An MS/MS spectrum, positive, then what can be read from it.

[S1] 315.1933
51.0193 <191>
56.9772 <200>
81.0709 <281> C6H9+
95.0871 <280>
97.0653 <210> C6H9O+
105.0705 <223> C8H9+
107.0859 <289> C8H11+
109.0658 <280> C7H9O+
119.0863 <287> C9H11+ loss of C9H17NaO3
131.0868 <242> C10H11+ loss of C8H17NaO3
133.1020 <362>
143.0857 <238> C11H11+ loss of C7H17NaO3
145.1021 <304> C11H13+ loss of C7H15NaO3
147.1167 <285> C11H15+ loss of C7H13NaO3
149.0962 <307> C10H13O+ loss of C8H15NaO2
159.1181 <332> C12H15+ loss of C6H13NaO3
175.1122 <235> C12H15O+ loss of C6H13NaO2
187.1131 <237> C13H15O+ loss of C5H13NaO2
269.1910 <1644>
272.0338 <256>
297.1860 <1371>
315.1950 <10000> precursor
Call: Ion formula C18H28NaO3+; adduct and structure open. Another ion of the same compound would help confirm this. (p = 0.98). RT 267 s.

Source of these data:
Source: Jatropha mahafalensis
Acquired on: Q Exactive
Run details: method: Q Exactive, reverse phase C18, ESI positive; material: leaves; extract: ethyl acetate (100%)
Data set: sdiv ecometabolomics toydataset
Tags: ecometabolomics
Accession: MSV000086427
